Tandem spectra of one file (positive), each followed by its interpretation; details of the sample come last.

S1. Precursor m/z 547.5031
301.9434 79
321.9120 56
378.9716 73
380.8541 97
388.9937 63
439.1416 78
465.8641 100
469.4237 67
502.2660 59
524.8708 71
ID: Likely inorganic or metal-containing ion. (p = 0.65). RT = 12.8 min

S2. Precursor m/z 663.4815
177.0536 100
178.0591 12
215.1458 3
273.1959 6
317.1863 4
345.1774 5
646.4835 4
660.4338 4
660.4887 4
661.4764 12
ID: Ion formula probably C39H67O8+. (p = 0.66). RT = 9.9 min.
Peak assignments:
- 177.0536 = C10H9O3+
Structure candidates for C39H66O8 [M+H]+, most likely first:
- 10% COc1cc(C=CC(=O)OCCCCCCCCCCCCCCCCCCCCCCCCCC(=O)OCC(O)CO)ccc1O
- 90% something else

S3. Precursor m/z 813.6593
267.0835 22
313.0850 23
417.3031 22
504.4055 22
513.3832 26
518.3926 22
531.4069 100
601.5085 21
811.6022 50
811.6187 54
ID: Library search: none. Formula: undetermined. RT = 11.1 min

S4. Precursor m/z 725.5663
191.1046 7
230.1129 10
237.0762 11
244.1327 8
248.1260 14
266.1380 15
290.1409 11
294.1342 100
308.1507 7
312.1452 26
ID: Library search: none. Ranked ion formulas (unconfirmed): C41H77N2O8+ (91% of fragment height). RT = 10.3 min

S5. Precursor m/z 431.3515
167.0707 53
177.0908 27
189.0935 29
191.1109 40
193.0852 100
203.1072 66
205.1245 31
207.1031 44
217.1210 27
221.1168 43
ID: Ion formula probably C28H47O3+. RT = 10.2 min

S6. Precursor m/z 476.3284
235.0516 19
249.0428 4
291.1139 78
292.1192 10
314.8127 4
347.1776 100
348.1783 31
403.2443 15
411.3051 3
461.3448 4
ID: Tentatively bis(2,4-ditert-butylphenyl) hydrogen phosphite, CC(C)(C)c1ccc(OP(O)Oc2ccc(C(C)(C)C)cc2C(C)(C)C)c(C(C)(C)C)c1 (C28H43O3P, [M+NH4]+). (p = 0.56). RT = 9.4 min.
Peak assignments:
- 235.0516 = C12H12O3P+
- 291.1139 = C16H20O3P+
- 347.1776 = C20H28O3P+
Structure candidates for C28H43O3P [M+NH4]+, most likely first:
- 56% bis(2,4-ditert-butylphenyl) hydrogen phosphite, CC(C)(C)c1ccc(OP(O)Oc2ccc(C(C)(C)C)cc2C(C)(C)C)c(C(C)(C)C)c1
- 44% something else

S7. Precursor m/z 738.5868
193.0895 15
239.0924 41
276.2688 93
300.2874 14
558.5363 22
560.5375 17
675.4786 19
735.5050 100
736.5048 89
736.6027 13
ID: Ion formula probably C43H80NO8+. RT = 10.2 min

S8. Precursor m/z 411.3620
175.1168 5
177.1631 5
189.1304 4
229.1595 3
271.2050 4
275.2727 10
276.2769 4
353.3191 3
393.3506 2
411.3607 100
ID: Ion formula probably C29H47O+. RT = 10.6 min

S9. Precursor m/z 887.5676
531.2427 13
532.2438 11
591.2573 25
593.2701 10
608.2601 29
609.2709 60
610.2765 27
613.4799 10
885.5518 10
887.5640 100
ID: Likely formula C55H74N4O6 ([M+H]+, ion C55H75N4O6+). Class: Tetrapyrroles and derivatives. (p = 0.73). RT = 10.7 min.
Peak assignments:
- 532.2438 = C30H34N3O6+
- 591.2573 = C35H35N4O5+
- 608.2601 = C35H36N4O6+•
- 609.2709 = C35H37N4O6+
- 613.4799 = C39H65O5+
- 887.5640 = precursor
Structure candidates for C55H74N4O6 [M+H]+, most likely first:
- 17% Bacteriochlorophyll B, CC=C1c2cc3[nH]c4c(c3C)C(=O)C(C(=O)OC)c4c3nc(cc4[nH]c(cc(n2)C1C)c(C(C)=O)c4C)C(C)C3CCC(=O)OCC=C(C)CCCC(C)CCCC(C)CCCC(C)C
- 14% C=Cc1c2[nH]c(c1C)C=C1NC(=C3c4[nH]c(c(C)c4C(=O)C3C(=O)OC)C=c3[nH]c(c(C=O)c3CC)=C2)C(CCC(=O)OCC=C(C)CCCC(C)CCCC(C)CCCC(C)C)C1C
- 69% something else

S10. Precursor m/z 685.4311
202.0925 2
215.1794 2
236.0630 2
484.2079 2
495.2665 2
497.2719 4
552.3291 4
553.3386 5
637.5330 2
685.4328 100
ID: Ion formula probably C42H63NaO4P+. Another ion of the same compound would help confirm this. RT = 11.3 min

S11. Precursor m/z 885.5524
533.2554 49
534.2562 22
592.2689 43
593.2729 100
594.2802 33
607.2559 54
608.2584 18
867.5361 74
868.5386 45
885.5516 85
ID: Ion formula probably C55H73N4O6+. The call may need more than this one scan. (p = 0.53). RT = 10.9 min.
Peak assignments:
- 533.2554 = C33H33N4O3+
- 592.2689 = C37H38NO6+
- 593.2729 = C35H37N4O5+
- 594.2802 = C35H38N4O5+•
- 607.2559 = C35H35N4O6+
- 885.5516 = precursor

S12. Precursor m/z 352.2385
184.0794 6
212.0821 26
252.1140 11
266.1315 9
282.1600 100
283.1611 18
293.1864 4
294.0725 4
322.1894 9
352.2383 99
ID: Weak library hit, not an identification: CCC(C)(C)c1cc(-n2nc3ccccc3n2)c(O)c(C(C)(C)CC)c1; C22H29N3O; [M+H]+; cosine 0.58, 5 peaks. Ranked ion formulas (unconfirmed): C22H30N3O+ (46% of fragment height). Top candidate: [M+H]+ of C22H29N3O. Assuming C22H30N3O+: peaks explained: 282.1600 C17H20N3O+, 252.1140 C15H14N3O+, 212.0821 C12H10N3O+. RT = 9.7 min

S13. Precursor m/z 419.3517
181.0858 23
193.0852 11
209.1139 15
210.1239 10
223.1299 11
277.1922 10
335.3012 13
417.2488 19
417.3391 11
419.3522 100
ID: Ion formula probably C27H47O3+. RT = 9.9 min

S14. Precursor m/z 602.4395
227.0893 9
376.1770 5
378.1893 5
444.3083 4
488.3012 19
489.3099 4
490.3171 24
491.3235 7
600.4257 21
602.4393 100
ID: Ion formula probably C34H61NNaO6+. A better scan would help confirm this. RT = 9.7 min

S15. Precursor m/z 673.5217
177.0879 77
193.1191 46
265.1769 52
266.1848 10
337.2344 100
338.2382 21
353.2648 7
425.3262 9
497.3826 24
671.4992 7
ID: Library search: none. Ranked ion formulas (unconfirmed): C35H75N2NaO6P+ (91% of fragment height). RT = 10.6 min

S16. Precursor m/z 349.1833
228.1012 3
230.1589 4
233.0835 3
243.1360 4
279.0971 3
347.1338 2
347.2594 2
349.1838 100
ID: Ion formula probably C18H23F2N4O+. (p = 0.58). RT = 12.1 min.
Peak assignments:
- 228.1012 = C12H12N4O+•
- 233.0835 = C11H10FN4O+
- 243.1360 = C14H17N3O+•
- 349.1838 = precursor

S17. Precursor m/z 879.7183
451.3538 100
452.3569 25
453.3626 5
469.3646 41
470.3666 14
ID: Ion formula probably C58H96NaO4+. (p = 0.88). RT = 9.5 min.
Peak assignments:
- 451.3538 = C29H48NaO2+
- 469.3646 = C29H50NaO3+

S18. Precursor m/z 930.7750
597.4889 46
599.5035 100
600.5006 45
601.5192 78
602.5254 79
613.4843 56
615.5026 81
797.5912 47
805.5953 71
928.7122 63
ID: Ion formula probably C57H104NO8+. The call may need more than this one scan. RT = 11.2 min

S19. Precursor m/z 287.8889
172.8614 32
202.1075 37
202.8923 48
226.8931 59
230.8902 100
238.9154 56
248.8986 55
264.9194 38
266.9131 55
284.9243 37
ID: Likely inorganic or metal-containing ion. (p = 0.65). RT = 12.3 min

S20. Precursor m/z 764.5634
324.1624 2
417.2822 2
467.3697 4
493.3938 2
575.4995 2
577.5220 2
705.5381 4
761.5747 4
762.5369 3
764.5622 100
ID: Ion formula C42H79NNaO9+; adduct and structure open. Another ion of the same compound would help confirm this. RT = 9.9 min

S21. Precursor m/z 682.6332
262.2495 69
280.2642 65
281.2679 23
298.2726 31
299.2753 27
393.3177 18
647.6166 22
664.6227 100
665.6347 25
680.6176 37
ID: Likely formula C42H83NO5 ([M+H]+, ion C42H84NO5+). RT = 10.5 min

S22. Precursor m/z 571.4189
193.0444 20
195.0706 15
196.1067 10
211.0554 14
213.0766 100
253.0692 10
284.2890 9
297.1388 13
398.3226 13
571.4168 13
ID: Likely formula C32H58O8 ([M+H]+, ion C32H59O8+). Another ion of the same compound would help confirm this. (p = 0.72). RT = 9.6 min.
Peak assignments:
- 213.0766 = C10H13O5+
- 571.4168 = precursor

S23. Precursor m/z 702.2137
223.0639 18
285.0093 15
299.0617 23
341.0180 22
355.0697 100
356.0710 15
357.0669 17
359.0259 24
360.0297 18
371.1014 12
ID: Likely siloxane background ion. (p = 0.95). RT = 9.6 min

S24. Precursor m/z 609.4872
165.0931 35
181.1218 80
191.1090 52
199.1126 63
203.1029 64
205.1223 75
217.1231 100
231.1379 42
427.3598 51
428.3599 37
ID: Ion formula probably C40H65O4+. RT = 10.5 min

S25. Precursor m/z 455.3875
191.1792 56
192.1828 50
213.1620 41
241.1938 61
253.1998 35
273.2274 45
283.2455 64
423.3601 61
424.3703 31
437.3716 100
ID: Ion formula probably C31H51O2+. RT = 10.2 min

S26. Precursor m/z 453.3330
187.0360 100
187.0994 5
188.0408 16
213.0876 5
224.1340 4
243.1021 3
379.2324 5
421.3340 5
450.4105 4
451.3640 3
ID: Ion formula probably C28H46NaO3+. Another ion of the same compound would help confirm this. (p = 0.80). RT = 10.1 min.
Peak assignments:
- 187.0360 = C9H8NaO3+
- 213.0876 = C12H14NaO2+

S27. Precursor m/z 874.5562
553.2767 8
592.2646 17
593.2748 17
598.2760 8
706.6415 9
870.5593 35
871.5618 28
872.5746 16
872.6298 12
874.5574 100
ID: Ion formula probably C47H82NNaO10P+. Another ion of the same compound would help confirm this. RT = 11.6 min

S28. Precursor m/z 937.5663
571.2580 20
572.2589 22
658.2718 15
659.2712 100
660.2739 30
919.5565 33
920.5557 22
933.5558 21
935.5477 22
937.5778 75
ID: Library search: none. Formula: undetermined. Neutral losses: H2O to 919.5565. RT = 10.2 min

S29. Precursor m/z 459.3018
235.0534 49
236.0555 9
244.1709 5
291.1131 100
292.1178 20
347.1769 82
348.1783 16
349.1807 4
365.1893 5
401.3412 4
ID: Ion formula probably C28H44O3P+. Another ion of the same compound would help confirm this. (p = 0.79). RT = 9.4 min.
Peak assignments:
- 291.1131 = C16H20O3P+
- 347.1769 = C20H28O3P+

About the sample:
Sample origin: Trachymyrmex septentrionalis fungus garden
Instrument: maXis
Study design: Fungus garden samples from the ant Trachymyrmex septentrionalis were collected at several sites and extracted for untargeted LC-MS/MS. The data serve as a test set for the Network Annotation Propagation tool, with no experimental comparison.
This injection: method: C18 reversed phase, ESI, maXis Q-TOF; extract: dichloromethane/methanol; material: fungus garden
Project: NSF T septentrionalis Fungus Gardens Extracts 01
